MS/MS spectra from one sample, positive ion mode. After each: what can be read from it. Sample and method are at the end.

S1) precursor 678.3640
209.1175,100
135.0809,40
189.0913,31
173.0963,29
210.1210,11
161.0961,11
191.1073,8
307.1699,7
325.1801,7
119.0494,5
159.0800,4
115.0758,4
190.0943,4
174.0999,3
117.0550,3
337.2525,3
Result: Tentatively CC(C)(c1ccc(OCC(O)CO)cc1)c1ccc(OCC(O)COc2ccc(C(C)(C)c3ccc(OCC(O)CO)cc3)cc2)cc1 or a related isomer (C39H48O9, [M+NH4]+). Class: Benzene and substituted derivatives. Eluted at 11.2 min.
Peaks: 115.0758: C6H11O2+ | 119.0494: C8H7O+ | 135.0809: C9H11O+ | 159.0800: C11H11O+ | 161.0961: C11H13O+ | 173.0963: C12H13O+ | 189.0913: C12H13O2+ | 191.1073: C12H15O2+ | 209.1175: C12H17O3+ | 307.1699: C21H23O2+ | 325.1801: C21H25O3+
Candidates for C39H48O9 [M+NH4]+, with the chance of each: CC(C)(c1ccc(OCC(O)CO)cc1)c1ccc(OCC(O)COc2ccc(C(C)(C)c3ccc(OCC(O)CO)cc3)cc2)cc1 0.29 | COC(O)COc1ccc(C(C)(C)c2ccc(OCC(O)COc3ccc(C(C)(C)c4ccc(OCC(O)OC)cc4)cc3)cc2)cc1 0.07 | something else 0.64

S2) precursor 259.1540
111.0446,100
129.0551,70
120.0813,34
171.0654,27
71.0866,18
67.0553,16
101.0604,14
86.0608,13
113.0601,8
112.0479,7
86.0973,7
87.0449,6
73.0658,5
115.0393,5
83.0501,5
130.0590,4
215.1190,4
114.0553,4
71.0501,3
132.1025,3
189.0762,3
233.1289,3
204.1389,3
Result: Low-mass fragments fit 129.0551 C6H9O3+, 120.0813 C8H10N+, 115.0393 C5H7O3+, 113.0601 C6H9O2+, 111.0446 C6H7O2+, 101.0604 C5H9O2+, 87.0449 C4H7O2+, 86.0973 C5H12N+, 86.0608 C4H8NO+, 73.0658 C4H9O+. Possible markers: 120.0813 (phenylalanine immonium). No confident formula. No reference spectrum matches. Eluted at 11.2 min.

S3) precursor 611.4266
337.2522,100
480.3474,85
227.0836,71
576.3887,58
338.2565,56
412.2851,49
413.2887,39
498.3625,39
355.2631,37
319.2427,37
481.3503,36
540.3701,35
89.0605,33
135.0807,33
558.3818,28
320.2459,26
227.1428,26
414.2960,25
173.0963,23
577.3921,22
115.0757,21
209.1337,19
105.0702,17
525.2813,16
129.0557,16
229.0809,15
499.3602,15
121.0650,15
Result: Low-mass fragments fit 135.0807 C9H11O+, 129.0557 C6H9O3+, 121.0650 C8H9O+, 115.0757 C6H11O2+, 105.0702 C8H9+, 89.0605 C4H9O2+. Possible markers: 89.0605 (polyethylene glycol unit). No confident formula. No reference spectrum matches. Eluted at 11.2 min.

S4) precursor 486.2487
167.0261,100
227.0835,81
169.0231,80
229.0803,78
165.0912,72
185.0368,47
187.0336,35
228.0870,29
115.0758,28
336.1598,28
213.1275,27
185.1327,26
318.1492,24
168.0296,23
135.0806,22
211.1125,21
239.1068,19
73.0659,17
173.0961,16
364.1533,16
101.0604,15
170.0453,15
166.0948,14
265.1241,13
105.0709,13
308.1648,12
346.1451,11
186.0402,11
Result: Ion formula probably C27H36NO7+. This ion alone may not settle the call. Eluted at 11.2 min.
Peaks: 73.0659: C4H9O+ | 101.0604: C5H9O2+ | 105.0709: C8H9+ | 115.0758: C6H11O2+ | 135.0806: C9H11O+ | 165.0912: C10H13O2+ | 170.0453: C7H8NO4+ | 173.0961: C12H13O+ | 185.1327: C14H17+ | 211.1125: C15H15O+ | 213.1275: C15H17O+ | 239.1068: C16H15O2+ | 265.1241: C18H17O2+ | 308.1648: C20H22NO2+ (C7H14O5 lost) | 336.1598: C21H22NO3+ (C6H14O4 lost) | 364.1533: C19H24O7+•

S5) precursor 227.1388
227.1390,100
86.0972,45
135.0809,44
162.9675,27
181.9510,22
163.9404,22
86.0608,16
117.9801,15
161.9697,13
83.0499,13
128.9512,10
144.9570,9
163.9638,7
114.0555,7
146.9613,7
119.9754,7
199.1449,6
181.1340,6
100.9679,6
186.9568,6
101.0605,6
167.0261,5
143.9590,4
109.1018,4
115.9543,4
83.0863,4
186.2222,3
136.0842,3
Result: C11H19N2O3+; most likely C11H18N2O3 as [M+H]+. No structure assigned. Eluted at 11.2 min.

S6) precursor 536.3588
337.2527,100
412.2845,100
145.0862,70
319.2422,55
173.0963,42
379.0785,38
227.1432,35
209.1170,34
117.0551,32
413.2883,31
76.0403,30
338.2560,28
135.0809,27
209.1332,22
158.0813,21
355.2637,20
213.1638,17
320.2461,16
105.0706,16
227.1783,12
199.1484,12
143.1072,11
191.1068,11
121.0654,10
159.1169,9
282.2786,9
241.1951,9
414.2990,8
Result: C30H50NO7+; most likely C30H49NO7 as [M+H]+. No structure assigned. Class: Steroids and steroid derivatives. Eluted at 11.2 min.
Peaks: 76.0403: C2H6NO2+ | 105.0706: C8H9+ | 117.0551: C5H9O3+ | 121.0654: C8H9O+ | 135.0809: C9H11O+ | 143.1072: C8H15O2+ | 145.0862: C7H13O3+ | 158.0813: C7H12NO3+ | 159.1169: C12H15+ | 173.0963: C12H13O+ | 191.1068: C12H15O2+ | 199.1484: C15H19+ | 209.1170: C12H17O3+ | 209.1332: C16H17+ | 213.1638: C16H21+ | 227.1432: C16H19O+ | 241.1951: C18H25+ | 282.2786: C18H36NO+ | 355.2637: C24H35O2+ (C6H15NO5 lost) | 412.2845: C23H40O6+•

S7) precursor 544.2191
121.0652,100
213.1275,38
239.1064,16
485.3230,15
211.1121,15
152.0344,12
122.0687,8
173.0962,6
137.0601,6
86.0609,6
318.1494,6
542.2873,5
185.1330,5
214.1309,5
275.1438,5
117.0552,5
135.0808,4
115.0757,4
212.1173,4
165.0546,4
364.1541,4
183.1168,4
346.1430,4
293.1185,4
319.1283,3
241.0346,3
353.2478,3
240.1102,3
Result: Low-mass fragments fit 121.0652 C8H9O+, 86.0609 C4H8NO+. No confident formula. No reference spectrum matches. Eluted at 11.2 min.

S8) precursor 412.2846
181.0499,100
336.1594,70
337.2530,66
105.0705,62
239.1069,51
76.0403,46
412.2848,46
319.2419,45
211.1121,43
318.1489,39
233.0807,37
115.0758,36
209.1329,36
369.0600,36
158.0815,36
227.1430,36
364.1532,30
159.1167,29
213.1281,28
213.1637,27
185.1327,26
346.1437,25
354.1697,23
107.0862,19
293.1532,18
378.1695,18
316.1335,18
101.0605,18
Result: Ion formula probably C26H38NO3+. May be an in-source fragment. Eluted at 11.2 min.
Peaks: 76.0403: C2H6NO2+ | 101.0605: C5H9O2+ | 105.0705: C8H9+ | 107.0862: C8H11+ | 115.0758: C6H11O2+ | 158.0815: C7H12NO3+ | 159.1167: C12H15+ | 185.1327: C14H17+ | 209.1329: C16H17+ | 211.1121: C15H15O+ | 213.1281: C15H17O+ (C11H21NO2 lost) | 213.1637: C16H21+ (C10H17NO3 lost) | 227.1430: C16H19O+ (C10H19NO2 lost) | 239.1069: C16H15O2+ (C10H23NO lost) | 319.2419: C24H31+ (C2H7NO3 lost) | 337.2530: C24H33O+ (C2H5NO2 lost) | 412.2848: C26H38NO3+ (precursor)

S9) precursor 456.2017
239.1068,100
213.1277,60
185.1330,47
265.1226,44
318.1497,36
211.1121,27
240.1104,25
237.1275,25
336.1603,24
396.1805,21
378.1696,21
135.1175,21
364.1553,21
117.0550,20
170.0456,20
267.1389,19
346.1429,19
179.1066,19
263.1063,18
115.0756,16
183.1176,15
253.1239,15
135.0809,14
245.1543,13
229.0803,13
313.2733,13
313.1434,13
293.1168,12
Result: Likely calcium adduct ion: CaC16H37N4O6Cl+. Eluted at 11.2 min.

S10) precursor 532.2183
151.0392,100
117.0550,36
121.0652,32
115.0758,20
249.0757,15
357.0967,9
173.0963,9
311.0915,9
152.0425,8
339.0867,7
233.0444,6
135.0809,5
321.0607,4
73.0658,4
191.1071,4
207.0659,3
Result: Ranked ion formulas (unconfirmed): C27H34NO10+ (score 0.70, explains 91%). Assuming C27H34NO10+: fragments: 357.0967 C19H17O7+, 339.0867 C19H15O6+, 321.0607 C15H13O8+, 311.0915 C18H15O5+, 249.0757 C13H13O5+, 233.0444 C12H9O5+, 173.0963 C12H13O+, 151.0392 C8H7O3+, 135.0809 C9H11O+, 121.0652 C8H9O+, 117.0550 C5H9O3+, 115.0758 C6H11O2+, 73.0658 C4H9O+. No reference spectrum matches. Eluted at 11.2 min.

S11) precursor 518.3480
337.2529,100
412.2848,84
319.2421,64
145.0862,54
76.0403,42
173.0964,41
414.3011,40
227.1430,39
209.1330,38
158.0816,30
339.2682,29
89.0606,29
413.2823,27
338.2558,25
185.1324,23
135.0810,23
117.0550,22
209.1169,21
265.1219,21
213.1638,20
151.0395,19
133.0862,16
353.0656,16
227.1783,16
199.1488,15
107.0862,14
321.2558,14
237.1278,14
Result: Ion formula probably C30H48NO6+. Eluted at 11.2 min.
Peaks: 76.0403: C2H6NO2+ | 107.0862: C8H11+ | 117.0550: C5H9O3+ | 135.0810: C9H11O+ | 145.0862: C7H13O3+ | 151.0395: C8H7O3+ | 158.0816: C7H12NO3+ | 173.0964: C12H13O+ | 185.1324: C14H17+ | 199.1488: C15H19+ | 209.1169: C12H17O3+ | 209.1330: C16H17+ | 213.1638: C16H21+ | 227.1430: C16H19O+ | 237.1278: C17H17O+ | 265.1219: C18H17O2+ | 337.2529: C24H33O+ (C6H15NO5 lost) | 339.2682: C24H35O+ (C6H13NO5 lost) | 412.2848: C26H38NO3+ (C4H10O3 lost) | 414.3011: C26H40NO3+ (C4H8O3 lost)

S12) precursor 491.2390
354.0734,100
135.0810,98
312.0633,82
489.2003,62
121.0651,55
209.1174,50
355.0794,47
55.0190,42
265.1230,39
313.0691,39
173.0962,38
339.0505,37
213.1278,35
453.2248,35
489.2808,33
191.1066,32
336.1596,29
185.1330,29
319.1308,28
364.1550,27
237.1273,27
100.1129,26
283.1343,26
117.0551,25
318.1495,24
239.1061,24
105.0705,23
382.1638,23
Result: C25H35N2O8+; most likely C25H31NO8 as [M+NH4]+. No structure assigned. This scan alone may not settle the call. Eluted at 11.2 min.
Peaks: 100.1129: C6H14N+ | 105.0705: C8H9+ | 117.0551: C5H9O3+ | 121.0651: C8H9O+ | 135.0810: C9H11O+ | 173.0962: C12H13O+ | 185.1330: C14H17+ | 191.1066: C12H15O2+ | 209.1174: C12H17O3+ | 213.1278: C15H17O+ | 237.1273: C17H17O+ | 265.1230: C18H17O2+ | 283.1343: C18H19O3+ | 319.1308: C16H19N2O5+ (C9H16O3 lost) | 364.1550: C22H22NO4+ (C3H13NO4 lost) | 382.1638: C19H26O8+• | 453.2248: C22H33N2O8+ (C3H2 lost)
Candidates for C25H31NO8 [M+NH4]+, with the chance of each: CC=C(C=C(C)C=C(C)C=CC=C(C)C(=O)C12OC1C(O)(CCOC(C)=O)NC2=O)C(=O)OC (in silico) 0.10 | something else 0.90

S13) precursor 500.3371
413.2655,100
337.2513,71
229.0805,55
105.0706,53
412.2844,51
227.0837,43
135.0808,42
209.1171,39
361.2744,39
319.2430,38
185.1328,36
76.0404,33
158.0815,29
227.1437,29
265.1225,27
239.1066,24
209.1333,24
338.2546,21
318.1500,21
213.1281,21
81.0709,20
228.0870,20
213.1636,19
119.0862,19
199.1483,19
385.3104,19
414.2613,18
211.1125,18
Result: Ion formula probably C30H46NO5+. This ion alone may not settle the call. Eluted at 11.2 min.
Peaks: 76.0404: C2H6NO2+ | 81.0709: C6H9+ | 105.0706: C8H9+ | 119.0862: C9H11+ | 135.0808: C9H11O+ | 158.0815: C7H12NO3+ | 185.1328: C14H17+ | 199.1483: C15H19+ | 209.1171: C12H17O3+ | 209.1333: C16H17+ | 211.1125: C15H15O+ | 213.1281: C15H17O+ | 213.1636: C16H21+ | 227.1437: C16H19O+ | 239.1066: C16H15O2+ | 265.1225: C18H17O2+ | 319.2430: C24H31+ (C6H15NO5 lost) | 361.2744: C23H37O3+ (C7H9NO2 lost) | 385.3104: C26H41O2+ (C4H5NO3 lost) | 412.2844: C26H38NO3+ (C4H8O2 lost)

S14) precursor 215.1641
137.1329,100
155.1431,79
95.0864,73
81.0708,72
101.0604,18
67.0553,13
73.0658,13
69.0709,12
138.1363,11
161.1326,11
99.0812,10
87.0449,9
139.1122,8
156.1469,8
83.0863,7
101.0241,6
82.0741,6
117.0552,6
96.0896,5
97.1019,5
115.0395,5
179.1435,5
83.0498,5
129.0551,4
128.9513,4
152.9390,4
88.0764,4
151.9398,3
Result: C12H23O3+; most likely C12H22O3 as [M+H]+. No structure assigned. Eluted at 11.2 min.
Peaks: 67.0553: C5H7+ (C7H16O3 lost) | 69.0709: C5H9+ (C7H14O3 lost) | 73.0658: C4H9O+ (C8H14O2 lost) | 81.0708: C6H9+ (C6H14O3 lost) | 83.0498: C5H7O+ (C7H16O2 lost) | 83.0863: C6H11+ (C6H12O3 lost) | 87.0449: C4H7O2+ (C8H16O lost) | 95.0864: C7H11+ (C5H12O3 lost) | 97.1019: C7H13+ (C5H10O3 lost) | 99.0812: C6H11O+ (C6H12O2 lost) | 101.0241: C4H5O3+ (C8H18 lost) | 101.0604: C5H9O2+ (C7H14O lost) | 115.0395: C5H7O3+ (C7H16 lost) | 117.0552: C5H9O3+ (C7H14 lost) | 129.0551: C6H9O3+ (C6H14 lost) | 137.1329: C10H17+ (C2H6O3 lost) | 139.1122: C9H15O+ (C3H8O2 lost) | 155.1431: C10H19O+ (C2H4O2 lost) | 161.1326: C12H17+ (3 H2O lost) | 179.1435: C12H19O+ (2 H2O lost)

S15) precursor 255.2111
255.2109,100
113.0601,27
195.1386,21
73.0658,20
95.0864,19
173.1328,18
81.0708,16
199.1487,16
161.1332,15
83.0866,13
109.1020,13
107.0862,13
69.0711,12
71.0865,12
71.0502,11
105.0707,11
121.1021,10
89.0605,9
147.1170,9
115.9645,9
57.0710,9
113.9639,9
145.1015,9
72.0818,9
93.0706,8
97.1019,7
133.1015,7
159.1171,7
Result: Precursor loses C4H8 to 199.1487. Low-mass fragments fit 173.1328 C13H17+, 161.1332 C12H17+, 159.1171 C12H15+, 147.1170 C11H15+, 145.1015 C11H13+, 133.1015 C10H13+, 121.1021 C9H13+, 109.1020 C8H13+, 107.0862 C8H11+, 105.0707 C8H9+, 97.1019 C7H13+, 95.0864 C7H11+, 93.0706 C7H9+, 83.0866 C6H11+, 81.0708 C6H9+, 71.0865 C5H11+. No confident formula. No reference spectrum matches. Eluted at 11.2 min.

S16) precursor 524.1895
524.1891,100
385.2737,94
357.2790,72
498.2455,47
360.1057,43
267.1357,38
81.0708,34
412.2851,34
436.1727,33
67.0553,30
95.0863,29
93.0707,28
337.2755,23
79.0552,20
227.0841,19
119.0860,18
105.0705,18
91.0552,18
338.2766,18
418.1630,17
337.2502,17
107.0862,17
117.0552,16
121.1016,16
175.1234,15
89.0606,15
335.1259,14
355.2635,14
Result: Low-mass fragments fit 121.1016 C9H13+, 119.0860 C9H11+, 117.0552 C5H9O3+, 107.0862 C8H11+, 105.0705 C8H9+, 95.0863 C7H11+, 93.0707 C7H9+, 91.0552 C7H7+, 89.0606 C4H9O2+, 81.0708 C6H9+, 79.0552 C6H7+. Possible markers: 91.0552 (benzyl or tropylium), 89.0606 (polyethylene glycol unit). No confident formula. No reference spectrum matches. Eluted at 11.2 min.

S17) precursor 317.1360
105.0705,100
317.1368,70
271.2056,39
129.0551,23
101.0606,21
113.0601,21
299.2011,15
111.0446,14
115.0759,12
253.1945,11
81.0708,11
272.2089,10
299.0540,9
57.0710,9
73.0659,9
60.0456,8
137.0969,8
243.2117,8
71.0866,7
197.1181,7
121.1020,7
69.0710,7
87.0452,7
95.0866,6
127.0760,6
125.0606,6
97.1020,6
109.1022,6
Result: C16H22NaO5+; most likely C16H22O5 as [M+Na]+. No structure assigned. This ion alone may not settle the call. Eluted at 11.3 min.
Peaks: 57.0710: C4H9+ | 69.0710: C5H9+ | 71.0866: C5H11+ | 73.0659: C4H9O+ | 81.0708: C6H9+ | 87.0452: C4H7O2+ | 95.0866: C7H11+ | 97.1020: C7H13+ | 101.0606: C5H9O2+ | 105.0705: C8H9+ | 109.1022: C8H13+ | 111.0446: C6H7O2+ | 113.0601: C6H9O2+ | 115.0759: C6H11O2+ | 121.1020: C9H13+ (C7H9NaO5 lost) | 125.0606: C7H9O2+ (C9H13NaO3 lost) | 127.0760: C7H11O2+ (C9H11NaO3 lost) | 129.0551: C6H9O3+ (C10H13NaO2 lost) | 137.0969: C9H13O+ (C7H9NaO4 lost) | 197.1181: C11H17O3+ (C5H5NaO2 lost) | 317.1368: C16H22NaO5+ (precursor)

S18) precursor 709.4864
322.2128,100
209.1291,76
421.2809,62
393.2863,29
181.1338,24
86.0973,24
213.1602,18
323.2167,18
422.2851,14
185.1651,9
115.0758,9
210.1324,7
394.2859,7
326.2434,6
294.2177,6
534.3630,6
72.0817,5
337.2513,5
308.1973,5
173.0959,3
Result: Low-mass fragments fit 115.0758 C6H11O2+, 86.0973 C5H12N+, 72.0817 C4H10N+. Possible markers: 86.0973 (leucine or isoleucine immonium). No confident formula. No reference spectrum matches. Eluted at 11.3 min.

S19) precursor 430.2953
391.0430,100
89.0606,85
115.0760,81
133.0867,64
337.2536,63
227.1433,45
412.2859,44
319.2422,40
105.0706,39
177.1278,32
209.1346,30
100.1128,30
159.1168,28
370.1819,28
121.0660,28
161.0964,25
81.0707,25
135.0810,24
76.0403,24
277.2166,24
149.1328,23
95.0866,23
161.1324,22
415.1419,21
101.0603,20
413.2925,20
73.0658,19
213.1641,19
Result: Ion formula probably C26H40NO4+. Eluted at 11.3 min.
Peaks: 73.0658: C4H9O+ | 76.0403: C2H6NO2+ | 81.0707: C6H9+ | 95.0866: C7H11+ | 100.1128: C6H14N+ | 101.0603: C5H9O2+ | 105.0706: C8H9+ | 115.0760: C6H11O2+ | 121.0660: C8H9O+ | 135.0810: C9H11O+ | 149.1328: C11H17+ | 159.1168: C12H15+ | 161.0964: C11H13O+ | 161.1324: C12H17+ | 177.1278: C12H17O+ | 213.1641: C16H21+ | 227.1433: C16H19O+ | 277.2166: C18H29O2+ (C8H11NO2 lost) | 319.2422: C24H31+ (C2H9NO4 lost) | 337.2536: C24H33O+ (C2H7NO3 lost) | 412.2859: C26H38NO3+ (H2O lost) | 413.2925: C26H39NO3+•

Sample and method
Species: Fusarium fujikuroi
Instrument: Q Exactive
Medium: low-nitrogen ICI medium (6 mM NH4NO3)
Treatment: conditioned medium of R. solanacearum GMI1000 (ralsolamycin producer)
Material: culture extract
Dataset: Fusarium
